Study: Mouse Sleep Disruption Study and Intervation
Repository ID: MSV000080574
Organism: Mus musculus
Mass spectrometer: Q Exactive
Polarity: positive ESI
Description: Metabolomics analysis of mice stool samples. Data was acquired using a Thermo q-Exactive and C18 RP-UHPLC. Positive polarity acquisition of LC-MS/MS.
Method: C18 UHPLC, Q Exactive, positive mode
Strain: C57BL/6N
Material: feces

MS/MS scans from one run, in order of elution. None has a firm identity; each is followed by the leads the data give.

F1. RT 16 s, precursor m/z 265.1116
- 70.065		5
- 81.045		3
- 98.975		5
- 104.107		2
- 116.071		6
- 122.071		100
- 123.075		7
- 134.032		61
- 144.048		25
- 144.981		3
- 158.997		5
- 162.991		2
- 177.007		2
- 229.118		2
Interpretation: Composition C12H17N4OS+; not identified further. Likely class: Diazines. This scan alone may not settle the call. Confidence 0.98.

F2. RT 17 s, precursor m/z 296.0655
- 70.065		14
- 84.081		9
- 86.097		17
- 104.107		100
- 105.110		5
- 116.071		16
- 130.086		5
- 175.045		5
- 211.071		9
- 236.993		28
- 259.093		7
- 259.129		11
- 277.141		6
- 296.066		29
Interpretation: [M+K]+ of C8H20NO6P, probably Glycero-3-phosphocholine, C[N+](C)(C)CCOP(=O)([O-])OCC(O)CO. Likely class: Glycerophospholipids. Confidence 0.86.
Structure candidates for C8H20NO6P [M+K]+, most likely first: Glycero-3-phosphocholine, C[N+](C)(C)CCOP(=O)([O-])OCC(O)CO: 0.86; not listed: 0.14

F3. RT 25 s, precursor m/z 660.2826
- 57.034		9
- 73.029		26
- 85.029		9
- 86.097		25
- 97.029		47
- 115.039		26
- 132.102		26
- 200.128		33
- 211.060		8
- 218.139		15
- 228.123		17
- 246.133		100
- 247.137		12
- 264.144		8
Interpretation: Candidate ion formulas, none certain: C30H46NO15+ (score 0.14, explains 96%). Fragments with one fitting formula: 115.039 C5H7O3+, 86.097 C5H12N+, 85.029 C4H5O2+, 73.029 C3H5O2+, 57.034 C3H5O+. Possible markers: 86.097 (leucine or isoleucine immonium).

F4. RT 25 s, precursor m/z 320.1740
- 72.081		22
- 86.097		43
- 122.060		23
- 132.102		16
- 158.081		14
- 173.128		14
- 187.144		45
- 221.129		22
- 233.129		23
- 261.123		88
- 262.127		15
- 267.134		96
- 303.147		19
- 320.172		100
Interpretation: Losses from the precursor: NH3 to 303.147. Fragments with one fitting formula: 158.081 C7H12NO3+, 86.097 C5H12N+, 72.081 C4H10N+. Possible markers: 86.097 (leucine or isoleucine immonium).

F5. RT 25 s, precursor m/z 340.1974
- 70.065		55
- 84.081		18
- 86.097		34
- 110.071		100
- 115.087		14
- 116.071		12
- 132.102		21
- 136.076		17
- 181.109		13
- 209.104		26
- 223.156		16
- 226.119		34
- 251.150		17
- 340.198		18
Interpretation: Tentatively CC(C)CC(N)C(=O)NC(Cc1cnc[nH]1)C(=O)NC(C)C(=O)O or a related isomer (C15H25N5O4, [M+H]+). Confidence 0.50.

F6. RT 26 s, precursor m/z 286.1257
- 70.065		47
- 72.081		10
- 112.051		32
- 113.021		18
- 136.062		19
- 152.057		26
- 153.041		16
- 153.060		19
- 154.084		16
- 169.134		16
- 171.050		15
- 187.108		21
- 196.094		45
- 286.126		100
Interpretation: Best ion formula, uncertain: C11H21NNaO6+. Another ion of the same compound would help confirm this. Confidence 0.89.

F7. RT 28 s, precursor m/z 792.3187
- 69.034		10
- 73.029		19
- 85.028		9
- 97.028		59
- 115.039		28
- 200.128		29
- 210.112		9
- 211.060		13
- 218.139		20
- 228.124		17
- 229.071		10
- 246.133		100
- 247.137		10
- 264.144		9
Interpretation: Best ion formula, uncertain: C31H54NO22+. Confidence 0.54.

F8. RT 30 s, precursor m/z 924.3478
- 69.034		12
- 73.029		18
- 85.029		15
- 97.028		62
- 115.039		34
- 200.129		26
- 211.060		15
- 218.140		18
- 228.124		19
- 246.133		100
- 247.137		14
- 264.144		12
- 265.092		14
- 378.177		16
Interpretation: Fragments with one fitting formula: 115.039 C5H7O3+, 85.029 C4H5O2+, 73.029 C3H5O2+, 69.034 C4H5O+.
